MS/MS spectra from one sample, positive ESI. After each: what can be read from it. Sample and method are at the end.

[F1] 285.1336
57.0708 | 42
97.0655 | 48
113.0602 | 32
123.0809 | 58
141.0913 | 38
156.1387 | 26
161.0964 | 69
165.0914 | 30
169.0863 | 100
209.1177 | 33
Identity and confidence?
Tentative composition C14H21O6+. Estimated probability 0.88. tR 680 s.
Fragment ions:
- 57.0708 C4H9+
- 97.0655 C6H9O+
- 113.0602 C6H9O2+
- 123.0809 C8H11O+
- 141.0913 C8H13O2+
- 161.0964 C11H13O+
- 165.0914 C10H13O2+
- 169.0863 C9H13O3+
- 209.1177 C12H17O3+ loss of C2H4O3

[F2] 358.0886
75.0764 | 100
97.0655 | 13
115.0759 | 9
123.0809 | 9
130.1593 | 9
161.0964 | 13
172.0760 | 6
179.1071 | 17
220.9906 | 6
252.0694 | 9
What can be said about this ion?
By mass alone: 130.1593 C8H20N+, 123.0809 C8H11O+, 115.0759 C6H11O2+, 97.0655 C6H9O+. tR 683 s.

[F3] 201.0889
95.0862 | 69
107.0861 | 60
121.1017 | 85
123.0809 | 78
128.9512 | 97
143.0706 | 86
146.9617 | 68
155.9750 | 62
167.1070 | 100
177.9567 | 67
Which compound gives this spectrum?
By mass alone: 123.0809 C8H11O+, 121.1017 C9H13+, 107.0861 C8H11+, 95.0862 C7H11+. tR 682 s.

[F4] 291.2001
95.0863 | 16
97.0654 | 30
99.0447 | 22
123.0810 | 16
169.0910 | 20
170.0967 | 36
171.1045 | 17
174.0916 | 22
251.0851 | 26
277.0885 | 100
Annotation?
No annotation. tR 681 s.

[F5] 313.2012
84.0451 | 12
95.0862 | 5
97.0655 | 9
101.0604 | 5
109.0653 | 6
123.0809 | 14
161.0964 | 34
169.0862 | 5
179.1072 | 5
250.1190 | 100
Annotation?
Tentative composition C17H29O5+. This spectrum alone may not be enough to confirm it. tR 681 s.

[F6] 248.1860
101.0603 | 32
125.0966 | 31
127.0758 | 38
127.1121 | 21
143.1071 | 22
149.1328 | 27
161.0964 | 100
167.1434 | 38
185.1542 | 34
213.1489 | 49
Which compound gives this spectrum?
Ion C12H26NO4+, likely [M+NH4]+ of C12H22O4; structure open. Estimated probability 0.98. tR 680 s.
Fragment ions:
- 101.0603 C5H9O2+
- 125.0966 C8H13O+
- 127.0758 C7H11O2+
- 127.1121 C8H15O+
- 143.1071 C8H15O2+
- 149.1328 C11H17+ loss of CH9NO4
- 167.1434 C11H19O+ loss of CH7NO3
- 185.1542 C11H21O2+ loss of CH5NO2
- 213.1489 C12H21O3+ loss of H2O + NH3

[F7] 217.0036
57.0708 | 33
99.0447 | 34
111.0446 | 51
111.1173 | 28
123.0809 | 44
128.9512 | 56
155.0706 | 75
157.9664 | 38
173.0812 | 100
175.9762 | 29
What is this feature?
No annotation. tR 682 s.

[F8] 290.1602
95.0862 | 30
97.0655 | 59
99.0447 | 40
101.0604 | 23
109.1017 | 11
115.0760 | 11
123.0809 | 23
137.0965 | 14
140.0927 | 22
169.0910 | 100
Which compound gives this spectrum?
Tentative composition C13H24NO6+. Estimated probability 0.59. tR 684 s.
Fragment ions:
- 95.0862 C7H11+
- 97.0655 C6H9O+
- 99.0447 C5H7O2+
- 101.0604 C5H9O2+
- 109.1017 C8H13+
- 115.0760 C6H11O2+
- 123.0809 C8H11O+
- 137.0965 C9H13O+

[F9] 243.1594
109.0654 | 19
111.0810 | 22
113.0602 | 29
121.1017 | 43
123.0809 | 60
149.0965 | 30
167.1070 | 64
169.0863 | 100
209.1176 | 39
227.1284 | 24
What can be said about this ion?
Ion C13H23O4+, likely [M+H]+ of C13H22O4; structure open. Estimated probability 0.83. tR 682 s.
Fragment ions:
- 109.0654 C7H9O+
- 111.0810 C7H11O+
- 113.0602 C6H9O2+
- 121.1017 C9H13+
- 123.0809 C8H11O+
- 149.0965 C10H13O+ loss of C3H10O3
- 167.1070 C10H15O2+ loss of C3H8O2
- 169.0863 C9H13O3+ loss of C4H10O
- 209.1176 C12H17O3+ loss of CH6O
- 227.1284 C12H19O4+ loss of CH4

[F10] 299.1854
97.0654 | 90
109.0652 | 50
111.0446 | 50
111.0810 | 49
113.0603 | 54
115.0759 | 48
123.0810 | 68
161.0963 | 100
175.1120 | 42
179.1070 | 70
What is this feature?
Tentative composition C16H27O5+. Estimated probability 0.59. tR 678 s.
Fragment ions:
- 97.0654 C6H9O+
- 109.0652 C7H9O+
- 111.0446 C6H7O2+
- 111.0810 C7H11O+
- 113.0603 C6H9O2+
- 115.0759 C6H11O2+
- 123.0810 C8H11O+
- 161.0963 C11H13O+
- 179.1070 C11H15O2+

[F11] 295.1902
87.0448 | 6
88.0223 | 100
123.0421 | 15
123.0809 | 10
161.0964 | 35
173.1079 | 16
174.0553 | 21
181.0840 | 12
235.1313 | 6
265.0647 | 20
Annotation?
By mass alone: 173.1079 C11H13N2+, 123.0809 C8H11O+, 87.0448 C4H7O2+. tR 683 s.

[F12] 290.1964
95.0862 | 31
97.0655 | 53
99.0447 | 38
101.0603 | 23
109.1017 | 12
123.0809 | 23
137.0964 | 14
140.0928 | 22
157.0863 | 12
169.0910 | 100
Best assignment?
Ion C14H28NO5+, likely [M+NH4]+ of C14H24O5; structure open. This scan alone may not settle the call. Estimated probability 0.83. tR 683 s.
Fragment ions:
- 95.0862 C7H11+
- 97.0655 C6H9O+
- 99.0447 C5H7O2+
- 101.0603 C5H9O2+
- 109.1017 C8H13+
- 123.0809 C8H11O+
- 137.0964 C9H13O+
- 157.0863 C8H13O3+

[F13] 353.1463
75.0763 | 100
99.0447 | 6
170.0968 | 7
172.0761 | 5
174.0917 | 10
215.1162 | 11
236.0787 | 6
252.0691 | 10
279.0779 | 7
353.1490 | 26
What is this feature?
By mass alone: 99.0447 C5H7O2+. tR 684 s.

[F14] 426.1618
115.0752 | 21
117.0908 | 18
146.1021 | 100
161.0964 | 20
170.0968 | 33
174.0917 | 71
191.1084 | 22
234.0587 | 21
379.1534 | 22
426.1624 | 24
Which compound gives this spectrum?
Not annotated. tR 680 s.

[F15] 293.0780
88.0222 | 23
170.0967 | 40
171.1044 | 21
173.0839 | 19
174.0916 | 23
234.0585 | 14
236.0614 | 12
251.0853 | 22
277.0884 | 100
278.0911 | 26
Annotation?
Unknown. tR 683 s.

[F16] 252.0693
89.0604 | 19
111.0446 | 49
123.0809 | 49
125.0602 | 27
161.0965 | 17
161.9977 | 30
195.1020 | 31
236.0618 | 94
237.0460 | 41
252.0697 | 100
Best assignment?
Ion C12H14NO3S+, likely [M+H]+ of C12H13NO3S; structure open. Likely class: Naphthalenes. This scan alone may not settle the call. Estimated probability 0.93. tR 681 s.
Fragment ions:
- 111.0446 C6H7O2+
- 123.0809 C8H11O+
- 125.0602 C7H9O2+
- 161.0965 C11H13O+ loss of CHNO2S
- 237.0460 C11H11NO3S+•
- 252.0697 precursor
Structure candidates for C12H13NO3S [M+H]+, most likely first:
- Dansyl acid, CN(C)c1cccc2c(S(=O)(=O)O)cccc12: 0.41
- 5-(dimethylamino)-2-naphthalenesulfonic acid, CN(C)c1cccc2cc(S(=O)(=O)O)ccc12: 0.03
- other: 0.56

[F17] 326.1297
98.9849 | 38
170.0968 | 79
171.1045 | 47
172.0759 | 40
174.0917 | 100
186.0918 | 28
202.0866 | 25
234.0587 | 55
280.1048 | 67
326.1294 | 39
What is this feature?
Unassigned. tR 682 s.

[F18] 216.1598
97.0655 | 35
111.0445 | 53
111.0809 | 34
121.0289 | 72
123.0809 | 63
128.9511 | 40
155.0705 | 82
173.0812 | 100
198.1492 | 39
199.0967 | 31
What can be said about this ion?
The ion is C11H22NO3+. Estimated probability 0.99. tR 678 s.
Fragment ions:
- 97.0655 C6H9O+
- 111.0445 C6H7O2+
- 111.0809 C7H11O+
- 123.0809 C8H11O+ loss of C3H11NO2
- 198.1492 C11H20NO2+ loss of H2O

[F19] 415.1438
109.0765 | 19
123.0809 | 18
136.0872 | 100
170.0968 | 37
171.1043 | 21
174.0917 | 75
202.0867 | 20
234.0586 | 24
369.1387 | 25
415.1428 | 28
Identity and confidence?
Tentative composition C20H23N4O4S+. Estimated probability 0.57. tR 683 s.
Fragment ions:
- 109.0765 C6H9N2+
- 123.0809 C8H11O+
- 136.0872 C7H10N3+
- 202.0867 C12H12NO2+
- 234.0586 C12H12NO2S+
- 369.1387 C19H21N4O2S+ loss of CH2O2
- 415.1428 precursor

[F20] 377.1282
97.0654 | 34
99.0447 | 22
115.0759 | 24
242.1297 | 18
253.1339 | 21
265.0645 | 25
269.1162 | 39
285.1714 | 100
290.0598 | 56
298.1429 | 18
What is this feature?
Candidate ion formulas, none certain: C17H21N4O4S+ (score 0.61, explains 96%). Top candidate: [M+H]+ of C17H20N4O4S. If C17H21N4O4S+: fragment formulas: 290.0598 C13H12N3O3S+, 285.1714 C16H21N4O+, 265.0645 C12H13N2O3S+, 253.1339 C16H17N2O+, 242.1297 C14H16N3O+, 115.0759 C6H11O2+, 99.0447 C5H7O2+, 97.0654 C6H9O+. tR 679 s.

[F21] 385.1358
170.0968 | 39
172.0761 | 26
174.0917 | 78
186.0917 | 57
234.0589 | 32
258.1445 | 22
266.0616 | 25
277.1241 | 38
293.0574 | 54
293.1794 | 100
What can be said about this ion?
Unknown. tR 684 s.

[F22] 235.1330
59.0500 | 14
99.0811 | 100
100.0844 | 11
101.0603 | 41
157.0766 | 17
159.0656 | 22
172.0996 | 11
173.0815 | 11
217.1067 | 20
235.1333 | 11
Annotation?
Tentative composition C14H19O3+. Estimated probability 0.88. tR 680 s.
Fragment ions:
- 59.0500 C3H7O+
- 99.0811 C6H11O+
- 101.0603 C5H9O2+
- 235.1333 precursor

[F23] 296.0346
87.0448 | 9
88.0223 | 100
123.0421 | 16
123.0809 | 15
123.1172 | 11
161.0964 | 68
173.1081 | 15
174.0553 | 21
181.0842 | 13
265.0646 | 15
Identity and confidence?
By mass alone: 87.0448 C4H7O2+. tR 682 s.

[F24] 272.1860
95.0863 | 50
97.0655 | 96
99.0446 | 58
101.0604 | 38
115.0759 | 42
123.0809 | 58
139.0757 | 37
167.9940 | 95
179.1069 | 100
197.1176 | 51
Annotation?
Ion C14H26NO4+, likely [M+NH4]+ of C14H22O4; structure open. Estimated probability 0.77. tR 681 s.
Fragment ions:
- 95.0863 C7H11+
- 97.0655 C6H9O+
- 99.0446 C5H7O2+
- 101.0604 C5H9O2+
- 115.0759 C6H11O2+
- 123.0809 C8H11O+
- 139.0757 C8H11O2+
- 179.1069 C11H15O2+ loss of C3H11NO2
- 197.1176 C11H17O3+ loss of C3H9NO

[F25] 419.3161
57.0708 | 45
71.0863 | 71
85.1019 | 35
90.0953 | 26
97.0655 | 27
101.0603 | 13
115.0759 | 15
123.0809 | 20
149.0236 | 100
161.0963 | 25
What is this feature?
Ion C26H43O4+, likely [M+H]+ of C26H42O4; structure open. Likely class: Benzene and substituted derivatives. Estimated probability 1.00. tR 682 s.
Fragment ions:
- 57.0708 C4H9+
- 71.0863 C5H11+
- 85.1019 C6H13+
- 97.0655 C6H9O+
- 101.0603 C5H9O2+
- 115.0759 C6H11O2+
- 123.0809 C8H11O+
- 149.0236 C8H5O3+
- 161.0963 C11H13O+
Structure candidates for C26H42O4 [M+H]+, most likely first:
- Diisononyl phthalate, CC(C)CCCCCCOC(=O)c1ccccc1C(=O)OCCCCCCC(C)C: 0.30
- Maxacalcitol, C=C1C(=CC=C2CCCC3(C)C2CCC3C(C)OCCC(C)(C)O)CC(O)CC1O: 0.08
- Bis(3,5,5-trimethylhexyl) phthalate, CC(CCOC(=O)c1ccccc1C(=O)OCCC(C)CC(C)(C)C)CC(C)(C)C: 0.07
- bis(2,3-dimethylheptan-2-yl) benzene-1,2-dicarboxylate, CCCCC(C)C(C)(C)OC(=O)c1ccccc1C(=O)OC(C)(C)C(C)CCCC: 0.06
- Dinonyl phthalate, CCCCCCCCCOC(=O)c1ccccc1C(=O)OCCCCCCCCC: 0.04
- other: 0.45

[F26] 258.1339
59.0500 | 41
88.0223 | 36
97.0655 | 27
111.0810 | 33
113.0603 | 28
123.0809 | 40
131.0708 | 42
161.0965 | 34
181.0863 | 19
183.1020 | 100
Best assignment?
Tentative composition C12H20NO5+. Estimated probability 0.81. tR 683 s.
Fragment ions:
- 59.0500 C3H7O+
- 97.0655 C6H9O+
- 111.0810 C7H11O+
- 113.0603 C6H9O2+
- 123.0809 C8H11O+
- 131.0708 C6H11O3+
- 161.0965 C11H13O+ loss of CH7NO4
- 181.0863 C10H13O3+ loss of C2H7NO2
- 183.1020 C10H15O3+ loss of C2H5NO2

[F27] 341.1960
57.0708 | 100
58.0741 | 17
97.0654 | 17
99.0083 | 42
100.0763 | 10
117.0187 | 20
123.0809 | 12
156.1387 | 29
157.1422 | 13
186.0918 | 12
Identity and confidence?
Tentative composition C18H29O6+. Estimated probability 0.59. tR 684 s.
Fragment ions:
- 57.0708 C4H9+
- 97.0654 C6H9O+
- 99.0083 C4H3O3+
- 117.0187 C4H5O4+
- 123.0809 C8H11O+

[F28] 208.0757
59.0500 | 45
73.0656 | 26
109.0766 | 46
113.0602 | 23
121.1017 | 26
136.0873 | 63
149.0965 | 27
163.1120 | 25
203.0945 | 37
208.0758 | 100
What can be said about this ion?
By mass alone: 113.0602 C6H9O2+, 73.0656 C4H9O+, 59.0500 C3H7O+. tR 679 s.

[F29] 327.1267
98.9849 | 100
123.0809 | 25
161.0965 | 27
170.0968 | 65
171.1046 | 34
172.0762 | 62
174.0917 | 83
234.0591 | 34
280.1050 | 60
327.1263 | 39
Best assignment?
By mass alone: 123.0809 C8H11O+. tR 680 s.

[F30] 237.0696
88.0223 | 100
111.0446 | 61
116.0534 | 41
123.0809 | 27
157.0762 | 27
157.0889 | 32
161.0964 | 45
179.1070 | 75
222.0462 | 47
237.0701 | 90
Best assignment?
Tentative composition C11H13N2O2S+. Estimated probability 0.62. tR 684 s.
Fragment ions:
- 88.0223 C3H6NS+
- 111.0446 C6H7O2+
- 116.0534 C5H10NS+
- 123.0809 C8H11O+
- 157.0762 C10H9N2+ loss of CH4O2S
- 157.0889 C11H11N+•
- 161.0964 C11H13O+ loss of N2OS
- 222.0462 C10H10N2O2S+•
- 237.0701 precursor

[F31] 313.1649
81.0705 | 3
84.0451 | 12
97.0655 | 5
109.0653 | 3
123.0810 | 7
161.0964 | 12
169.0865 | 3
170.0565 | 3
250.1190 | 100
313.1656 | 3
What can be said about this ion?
Tentative composition C16H25O6+. This spectrum alone may not be enough to confirm it. tR 684 s.

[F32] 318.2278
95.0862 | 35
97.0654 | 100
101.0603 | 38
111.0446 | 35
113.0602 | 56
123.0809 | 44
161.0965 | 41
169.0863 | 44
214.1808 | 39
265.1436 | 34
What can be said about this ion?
Tentative composition C16H32NO5+. Estimated probability 0.57. tR 678 s.
Fragment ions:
- 95.0862 C7H11+
- 97.0654 C6H9O+
- 101.0603 C5H9O2+
- 111.0446 C6H7O2+
- 113.0602 C6H9O2+
- 123.0809 C8H11O+
- 161.0965 C11H13O+
- 169.0863 C9H13O3+
- 214.1808 C12H24NO2+

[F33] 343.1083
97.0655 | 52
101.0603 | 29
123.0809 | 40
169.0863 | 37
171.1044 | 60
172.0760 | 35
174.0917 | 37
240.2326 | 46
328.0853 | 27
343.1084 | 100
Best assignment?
By mass alone: 123.0809 C8H11O+, 101.0603 C5H9O2+, 97.0655 C6H9O+. tR 679 s.

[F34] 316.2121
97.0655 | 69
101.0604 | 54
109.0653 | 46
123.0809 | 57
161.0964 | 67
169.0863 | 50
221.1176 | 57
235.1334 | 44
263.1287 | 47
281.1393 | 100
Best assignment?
Ion C16H30NO5+, likely [M+NH4]+ of C16H26O5; structure open. Estimated probability 0.76. tR 681 s.
Fragment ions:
- 97.0655 C6H9O+
- 101.0604 C5H9O2+
- 109.0653 C7H9O+
- 123.0809 C8H11O+
- 161.0964 C11H13O+
- 169.0863 C9H13O3+
- 221.1176 C13H17O3+ loss of C3H13NO2
- 235.1334 C14H19O3+ loss of C2H11NO2

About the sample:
Source given for the study: environmental samples
Method: amino acid targeted analysis
Material: fracking fluid
Project: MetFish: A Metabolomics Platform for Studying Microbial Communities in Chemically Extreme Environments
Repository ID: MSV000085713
